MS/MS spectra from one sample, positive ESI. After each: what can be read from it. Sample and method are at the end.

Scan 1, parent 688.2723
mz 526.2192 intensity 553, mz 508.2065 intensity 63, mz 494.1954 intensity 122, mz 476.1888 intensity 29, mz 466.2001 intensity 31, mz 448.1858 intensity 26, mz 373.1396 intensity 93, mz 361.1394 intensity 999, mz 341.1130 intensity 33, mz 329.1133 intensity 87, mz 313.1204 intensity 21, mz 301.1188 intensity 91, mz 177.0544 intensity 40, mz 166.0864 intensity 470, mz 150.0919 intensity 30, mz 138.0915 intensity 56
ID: Ion formula probably C33H42N3O13+. Retention time: 4.6 min.
Fragment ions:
  138.0915 C8H12NO+
  166.0864 C9H12NO2+
  301.1188 C16H17N2O4+
  329.1133 C17H17N2O5+
  361.1394 C18H21N2O6+
  373.1396 C19H21N2O6+
  494.1954 C31H28NO5+
  508.2065 C27H30N3O7+
  526.2192 C27H32N3O8+

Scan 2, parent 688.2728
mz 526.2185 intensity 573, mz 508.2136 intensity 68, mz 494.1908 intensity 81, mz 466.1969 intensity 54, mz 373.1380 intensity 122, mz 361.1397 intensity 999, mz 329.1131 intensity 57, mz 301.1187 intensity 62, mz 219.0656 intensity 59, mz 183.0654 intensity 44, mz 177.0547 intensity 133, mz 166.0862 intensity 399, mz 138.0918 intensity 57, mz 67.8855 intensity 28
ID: Ion formula probably C33H42N3O13+. Retention time: 4.7 min.
Fragment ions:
  138.0918 C8H12NO+
  166.0862 C9H12NO2+
  177.0547 C10H9O3+
  183.0654 C9H11O4+
  219.0656 C12H11O4+
  301.1187 C16H17N2O4+
  329.1131 C17H17N2O5+
  361.1397 C18H21N2O6+
  373.1380 C19H21N2O6+
  466.1969 C25H28N3O6+
  494.1908 C26H28N3O7+
  526.2185 C27H32N3O8+

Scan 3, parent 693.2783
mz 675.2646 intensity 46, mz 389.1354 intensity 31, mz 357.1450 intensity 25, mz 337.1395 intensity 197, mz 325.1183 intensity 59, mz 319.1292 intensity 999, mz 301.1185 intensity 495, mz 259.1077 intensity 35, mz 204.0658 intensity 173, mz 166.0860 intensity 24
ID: Ion C35H41N4O11+, likely [M+H]+ of C35H40N4O11; structure open. Likely class: Tetrapyrroles and derivatives. Retention time: 4.7 min.
Fragment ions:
  204.0658 C11H10NO3+
  301.1185 C16H17N2O4+
  319.1292 C16H19N2O5+
  325.1183 C18H17N2O4+
  337.1395 C16H21N2O6+
  675.2646 C35H39N4O10+ (loss of H2O)
Chance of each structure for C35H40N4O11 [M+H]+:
  COC(=O)C1C(=O)c2c([nH]c(Cc3[nH]c(C=O)c(C)c3CCO)c2C)C1c1[nH]c(C=C2NC(=O)C(C(O)CO)=C2CO)c(C)c1CCC(=O)O (in silico) 0.11
  none of these 0.89

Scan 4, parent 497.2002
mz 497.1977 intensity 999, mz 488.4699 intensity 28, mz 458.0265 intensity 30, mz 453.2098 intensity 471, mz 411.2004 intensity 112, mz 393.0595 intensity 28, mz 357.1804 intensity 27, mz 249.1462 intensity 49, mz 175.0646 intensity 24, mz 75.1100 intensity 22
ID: Ion C22H34NaO11+, likely [M+Na]+ of C22H34O11; structure open. Retention time: 4.7 min.
Fragment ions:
  249.1462 C13H22NaO3+
  411.2004 C19H32NaO8+ (loss of C3H2O3)
  453.2098 C21H34NaO9+ (loss of CO2)
  497.1977 precursor

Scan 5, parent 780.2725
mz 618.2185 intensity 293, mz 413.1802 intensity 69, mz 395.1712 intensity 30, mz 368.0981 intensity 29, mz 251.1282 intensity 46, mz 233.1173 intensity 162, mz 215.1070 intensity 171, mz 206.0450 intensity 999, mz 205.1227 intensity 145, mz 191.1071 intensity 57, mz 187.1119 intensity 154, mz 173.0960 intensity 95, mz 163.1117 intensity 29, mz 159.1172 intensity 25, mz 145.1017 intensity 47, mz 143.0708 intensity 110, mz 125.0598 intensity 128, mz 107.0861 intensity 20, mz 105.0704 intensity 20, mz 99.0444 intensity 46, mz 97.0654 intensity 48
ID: Losses from the precursor: C6H10O5 to 618.2185. Low-mass fragments fit 143.0708 C7H11O3+, 125.0598 C7H9O2+. No confident formula. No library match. Retention time: 4.8 min.

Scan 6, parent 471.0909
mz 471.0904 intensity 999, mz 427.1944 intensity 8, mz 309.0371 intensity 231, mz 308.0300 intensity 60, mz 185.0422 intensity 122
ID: [M+Na]+ of C21H20O11; probably Kaempferol-3-O-glucoside, O=c1c(OC2OC(CO)C(O)C(O)C2O)c(-c2ccc(O)cc2)oc2cc(O)cc(O)c12 or a near isomer. Likely class: Flavonoids. Retention time: 4.8 min.
Fragment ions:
  185.0422 C6H10NaO5+
  308.0300 C15H9NaO6+•
  309.0371 C15H10NaO6+
  471.0904 precursor
Chance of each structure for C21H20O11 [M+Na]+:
  Kaempferol-3-O-glucoside, O=c1c(OC2OC(CO)C(O)C(O)C2O)c(-c2ccc(O)cc2)oc2cc(O)cc(O)c12 0.82
  kaempferol 3-O-glucofuranoside, O=c1c(OC2OC(C(O)CO)C(O)C2O)c(-c2ccc(O)cc2)oc2cc(O)cc(O)c12 0.04
  none of these 0.14

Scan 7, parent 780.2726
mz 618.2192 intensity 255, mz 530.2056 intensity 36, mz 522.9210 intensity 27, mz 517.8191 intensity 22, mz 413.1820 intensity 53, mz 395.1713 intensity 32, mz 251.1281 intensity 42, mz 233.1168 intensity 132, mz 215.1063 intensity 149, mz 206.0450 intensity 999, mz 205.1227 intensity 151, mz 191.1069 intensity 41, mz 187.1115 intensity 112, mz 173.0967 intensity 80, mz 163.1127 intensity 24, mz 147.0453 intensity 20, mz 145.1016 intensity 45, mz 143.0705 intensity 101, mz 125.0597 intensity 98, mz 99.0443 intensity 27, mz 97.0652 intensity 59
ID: Ion formula probably C36H46NO18+. This ion alone may not settle the call. Retention time: 4.8 min.
Fragment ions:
  97.0652 C6H9O+
  125.0597 C7H9O2+
  143.0705 C7H11O3+
  145.1016 C11H13+
  173.0967 C12H13O+
  187.1115 C13H15O+
  191.1069 C12H15O2+
  205.1227 C13H17O2+
  206.0450 C10H8NO4+
  215.1063 C14H15O2+
  233.1168 C14H17O3+
  251.1281 C14H19O4+
  413.1820 C20H29O9+
  618.2192 C30H36NO13+

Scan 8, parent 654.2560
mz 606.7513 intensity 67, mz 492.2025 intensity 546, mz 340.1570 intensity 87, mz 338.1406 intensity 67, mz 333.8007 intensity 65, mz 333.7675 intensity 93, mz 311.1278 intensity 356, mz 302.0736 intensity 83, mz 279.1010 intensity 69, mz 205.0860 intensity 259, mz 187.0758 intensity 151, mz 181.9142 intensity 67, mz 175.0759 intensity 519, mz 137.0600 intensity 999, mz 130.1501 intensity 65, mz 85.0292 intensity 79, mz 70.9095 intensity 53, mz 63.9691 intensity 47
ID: Ion formula probably C34H40NO12+. Retention time: 4.8 min.
Fragment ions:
  85.0292 C4H5O2+
  137.0600 C8H9O2+
  175.0759 C11H11O2+
  187.0758 C12H11O2+
  205.0860 C12H13O3+
  279.1010 C18H15O3+
  311.1278 C19H19O4+
  338.1406 C20H20NO4+
  492.2025 C28H30NO7+

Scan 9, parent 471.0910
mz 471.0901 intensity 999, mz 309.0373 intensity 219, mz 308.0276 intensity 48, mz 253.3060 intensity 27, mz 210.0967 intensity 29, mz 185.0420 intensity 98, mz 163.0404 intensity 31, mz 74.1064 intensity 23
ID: [M+Na]+ of C21H20O11; probably Kaempferol-3-O-glucoside, O=c1c(OC2OC(CO)C(O)C(O)C2O)c(-c2ccc(O)cc2)oc2cc(O)cc(O)c12 or a near isomer. Likely class: Flavonoids. This scan alone may not settle the call. Retention time: 4.8 min.
Fragment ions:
  185.0420 C6H10NaO5+
  309.0373 C15H10NaO6+
  471.0901 precursor
Chance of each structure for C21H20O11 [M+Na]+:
  Kaempferol-3-O-glucoside, O=c1c(OC2OC(CO)C(O)C(O)C2O)c(-c2ccc(O)cc2)oc2cc(O)cc(O)c12 0.88
  none of these 0.12

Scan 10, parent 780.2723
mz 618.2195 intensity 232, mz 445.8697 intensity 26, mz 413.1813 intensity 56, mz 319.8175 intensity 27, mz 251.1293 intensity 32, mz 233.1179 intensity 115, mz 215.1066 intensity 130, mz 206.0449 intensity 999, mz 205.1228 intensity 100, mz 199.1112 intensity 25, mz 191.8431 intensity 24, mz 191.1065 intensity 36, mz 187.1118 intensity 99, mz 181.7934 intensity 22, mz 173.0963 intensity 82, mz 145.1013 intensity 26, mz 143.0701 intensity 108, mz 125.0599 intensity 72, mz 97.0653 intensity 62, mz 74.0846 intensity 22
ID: Losses from the precursor: C6H10O5 to 618.2195. Low-mass fragments fit 125.0599 C7H9O2+, 97.0653 C6H9O+. No confident formula. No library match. Retention time: 4.8 min.

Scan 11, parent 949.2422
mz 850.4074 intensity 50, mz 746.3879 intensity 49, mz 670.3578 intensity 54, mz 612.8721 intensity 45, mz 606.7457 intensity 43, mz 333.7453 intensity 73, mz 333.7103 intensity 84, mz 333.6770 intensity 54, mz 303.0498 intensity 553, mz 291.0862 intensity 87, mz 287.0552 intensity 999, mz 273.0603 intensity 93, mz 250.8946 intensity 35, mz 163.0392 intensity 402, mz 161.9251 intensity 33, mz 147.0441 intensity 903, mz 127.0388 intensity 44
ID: Ion formula probably C46H45O22+. This scan alone may not settle the call. Retention time: 4.8 min.
Fragment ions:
  127.0388 C6H7O3+
  147.0441 C9H7O2+
  163.0392 C9H7O3+
  273.0603 C11H13O8+
  287.0552 C15H11O6+
  291.0862 C15H15O6+
  303.0498 C15H11O7+

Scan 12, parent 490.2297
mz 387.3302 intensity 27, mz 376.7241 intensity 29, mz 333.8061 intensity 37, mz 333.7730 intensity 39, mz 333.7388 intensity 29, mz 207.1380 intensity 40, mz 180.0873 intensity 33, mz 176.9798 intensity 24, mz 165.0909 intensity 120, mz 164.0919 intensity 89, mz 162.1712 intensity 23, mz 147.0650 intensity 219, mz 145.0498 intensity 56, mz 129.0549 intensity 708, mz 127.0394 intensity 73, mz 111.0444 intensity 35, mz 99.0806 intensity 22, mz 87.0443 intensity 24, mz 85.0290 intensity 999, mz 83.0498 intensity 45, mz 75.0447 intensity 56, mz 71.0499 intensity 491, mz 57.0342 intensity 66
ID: Tentatively Eugenol rutinoside, C=CCc1ccc(OC2OC(COC3OC(C)C(O)C(O)C3O)C(O)C(O)C2O)c(OC)c1 or a related isomer (C22H32O11, [M+NH4]+). Retention time: 4.8 min.
Fragment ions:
  57.0342 C3H5O+
  71.0499 C4H7O+
  75.0447 C3H7O2+
  83.0498 C5H7O+
  85.0290 C4H5O2+
  127.0394 C6H7O3+
  129.0549 C6H9O3+
  145.0498 C6H9O4+
  147.0650 C6H11O4+
  164.0919 C6H14NO4+
  165.0909 C10H13O2+
Chance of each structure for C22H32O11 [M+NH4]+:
  Eugenol rutinoside, C=CCc1ccc(OC2OC(COC3OC(C)C(O)C(O)C3O)C(O)C(O)C2O)c(OC)c1 0.35
  none of these 0.65

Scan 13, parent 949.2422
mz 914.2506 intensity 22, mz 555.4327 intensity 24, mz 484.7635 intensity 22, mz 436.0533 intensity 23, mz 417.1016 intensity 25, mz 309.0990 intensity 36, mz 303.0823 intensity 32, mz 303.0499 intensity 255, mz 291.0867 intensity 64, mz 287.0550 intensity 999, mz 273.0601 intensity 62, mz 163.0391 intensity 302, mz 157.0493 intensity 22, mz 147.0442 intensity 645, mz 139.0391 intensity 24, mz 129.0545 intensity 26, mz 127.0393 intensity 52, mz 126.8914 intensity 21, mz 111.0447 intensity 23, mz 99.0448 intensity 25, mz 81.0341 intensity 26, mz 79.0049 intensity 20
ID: Ion formula probably C46H45O22+. This scan alone may not settle the call. Retention time: 4.8 min.
Fragment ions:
  127.0393 C6H7O3+
  147.0442 C9H7O2+
  163.0391 C9H7O3+
  273.0601 C11H13O8+
  287.0550 C15H11O6+
  291.0867 C15H15O6+
  303.0499 C15H11O7+

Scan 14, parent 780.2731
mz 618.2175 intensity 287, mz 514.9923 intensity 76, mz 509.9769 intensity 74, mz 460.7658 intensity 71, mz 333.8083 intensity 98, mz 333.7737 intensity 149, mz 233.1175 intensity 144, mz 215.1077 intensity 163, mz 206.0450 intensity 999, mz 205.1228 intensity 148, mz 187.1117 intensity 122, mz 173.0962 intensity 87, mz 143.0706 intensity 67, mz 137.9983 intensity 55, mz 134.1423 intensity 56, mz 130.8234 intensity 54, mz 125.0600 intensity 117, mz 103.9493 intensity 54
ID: Low-mass fragments fit 143.0706 C7H11O3+, 125.0600 C7H9O2+. No confident formula. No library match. Retention time: 4.9 min.

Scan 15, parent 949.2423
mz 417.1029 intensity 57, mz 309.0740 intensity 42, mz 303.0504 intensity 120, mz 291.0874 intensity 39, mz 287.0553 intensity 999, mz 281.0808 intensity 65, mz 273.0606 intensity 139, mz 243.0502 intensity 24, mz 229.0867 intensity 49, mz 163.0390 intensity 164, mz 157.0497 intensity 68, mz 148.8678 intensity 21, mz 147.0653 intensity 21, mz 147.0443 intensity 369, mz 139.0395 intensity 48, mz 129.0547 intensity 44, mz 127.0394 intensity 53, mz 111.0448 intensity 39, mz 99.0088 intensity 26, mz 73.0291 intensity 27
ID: Ion C46H45O22+, likely [2M+H]+ of C23H22O11; structure open. This ion alone may not settle the call. Retention time: 4.9 min.
Fragment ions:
  127.0394 C6H7O3+
  129.0547 C6H9O3+
  139.0395 C7H7O3+
  147.0443 C9H7O2+
  157.0497 C7H9O4+
  163.0390 C9H7O3+
  229.0867 C14H13O3+
  273.0606 C11H13O8+
  281.0808 C17H13O4+
  287.0553 C15H11O6+
  303.0504 C15H11O7+
  417.1029 C17H21O12+

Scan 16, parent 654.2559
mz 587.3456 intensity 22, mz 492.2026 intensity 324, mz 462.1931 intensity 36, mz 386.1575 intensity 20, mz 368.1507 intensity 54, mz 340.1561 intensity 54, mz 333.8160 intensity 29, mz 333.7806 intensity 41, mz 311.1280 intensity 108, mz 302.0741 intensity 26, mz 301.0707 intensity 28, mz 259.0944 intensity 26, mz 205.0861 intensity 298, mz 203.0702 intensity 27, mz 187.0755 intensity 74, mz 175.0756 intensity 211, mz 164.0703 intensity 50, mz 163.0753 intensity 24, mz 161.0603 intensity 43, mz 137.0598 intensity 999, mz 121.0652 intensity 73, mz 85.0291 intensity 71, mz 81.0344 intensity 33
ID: Ion formula probably C34H40NO12+. Retention time: 4.9 min.
Fragment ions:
  85.0291 C4H5O2+
  121.0652 C8H9O+
  137.0598 C8H9O2+
  161.0603 C10H9O2+
  164.0703 C9H10NO2+
  175.0756 C11H11O2+
  187.0755 C12H11O2+
  205.0861 C12H13O3+
  311.1280 C19H19O4+
  340.1561 C20H22NO4+
  368.1507 C21H22NO5+
  492.2026 C28H30NO7+

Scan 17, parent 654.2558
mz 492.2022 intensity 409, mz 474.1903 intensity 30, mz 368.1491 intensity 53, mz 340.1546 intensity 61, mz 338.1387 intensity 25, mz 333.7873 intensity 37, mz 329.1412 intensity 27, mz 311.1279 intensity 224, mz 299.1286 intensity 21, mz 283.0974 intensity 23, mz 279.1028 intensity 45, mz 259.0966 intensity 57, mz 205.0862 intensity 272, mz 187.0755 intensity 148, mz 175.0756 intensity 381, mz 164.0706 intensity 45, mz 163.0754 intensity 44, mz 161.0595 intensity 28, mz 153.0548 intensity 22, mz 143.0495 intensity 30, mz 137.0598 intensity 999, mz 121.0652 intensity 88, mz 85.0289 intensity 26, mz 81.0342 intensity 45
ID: Ion formula probably C34H40NO12+. Retention time: 4.9 min.
Fragment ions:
  81.0342 C5H5O+
  121.0652 C8H9O+
  137.0598 C8H9O2+
  163.0754 C10H11O2+
  164.0706 C9H10NO2+
  175.0756 C11H11O2+
  187.0755 C12H11O2+
  205.0862 C12H13O3+
  259.0966 C15H15O4+
  279.1028 C18H15O3+
  311.1279 C19H19O4+
  340.1546 C20H22NO4+
  368.1491 C21H22NO5+
  492.2022 C28H30NO7+

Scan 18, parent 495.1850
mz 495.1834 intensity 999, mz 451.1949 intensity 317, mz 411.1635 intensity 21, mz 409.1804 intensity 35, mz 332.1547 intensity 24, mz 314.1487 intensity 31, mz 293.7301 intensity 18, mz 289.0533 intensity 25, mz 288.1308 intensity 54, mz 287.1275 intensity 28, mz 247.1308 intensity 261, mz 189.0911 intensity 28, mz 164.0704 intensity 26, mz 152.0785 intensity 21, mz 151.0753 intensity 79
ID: Ion C22H32NaO11+, likely [M+Na]+ of C22H32O11; structure open. Retention time: 4.9 min.
Fragment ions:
  151.0753 C9H11O2+
  189.0911 C12H13O2+
  247.1308 C13H20NaO3+
  287.1275 C17H19O4+
  289.0533 C9H14NaO9+
  451.1949 C21H32NaO9+ (loss of CO2)
  495.1834 precursor

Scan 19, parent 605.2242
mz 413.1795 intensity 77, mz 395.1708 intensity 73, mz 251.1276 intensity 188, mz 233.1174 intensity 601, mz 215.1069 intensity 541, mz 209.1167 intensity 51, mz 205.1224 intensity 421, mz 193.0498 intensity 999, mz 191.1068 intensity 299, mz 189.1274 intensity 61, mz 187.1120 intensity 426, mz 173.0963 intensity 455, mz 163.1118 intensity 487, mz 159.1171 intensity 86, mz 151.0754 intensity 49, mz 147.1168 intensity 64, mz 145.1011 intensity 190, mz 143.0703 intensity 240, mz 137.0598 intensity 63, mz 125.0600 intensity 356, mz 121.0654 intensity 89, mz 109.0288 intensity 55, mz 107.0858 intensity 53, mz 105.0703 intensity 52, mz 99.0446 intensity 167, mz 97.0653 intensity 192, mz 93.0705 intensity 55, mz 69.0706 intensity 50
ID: Ion formula probably C28H38NaO13+. This scan alone may not settle the call. Retention time: 4.9 min.
Fragment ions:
  69.0706 C5H9+
  93.0705 C7H9+
  97.0653 C6H9O+
  99.0446 C5H7O2+
  105.0703 C8H9+
  107.0858 C8H11+
  109.0288 C6H5O2+
  121.0654 C8H9O+
  125.0600 C7H9O2+
  137.0598 C8H9O2+
  143.0703 C7H11O3+
  145.1011 C11H13+
  147.1168 C11H15+
  151.0754 C9H11O2+
  159.1171 C12H15+
  163.1118 C11H15O+
  173.0963 C12H13O+
  187.1120 C13H15O+
  189.1274 C13H17O+
  191.1068 C12H15O2+
  193.0498 C10H9O4+
  205.1224 C13H17O2+
  209.1167 C12H17O3+
  215.1069 C14H15O2+
  233.1174 C14H17O3+
  251.1276 C14H19O4+
  395.1708 C20H27O8+

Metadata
Source: Hibiscus sabdariffa
Instrument: Orbitrap Fusion
Study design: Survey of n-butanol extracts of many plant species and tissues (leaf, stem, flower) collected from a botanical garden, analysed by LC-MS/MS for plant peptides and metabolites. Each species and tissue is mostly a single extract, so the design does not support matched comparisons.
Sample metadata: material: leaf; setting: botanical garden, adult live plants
Title: UM Matthaei botanical garden & Herbarium
Accession: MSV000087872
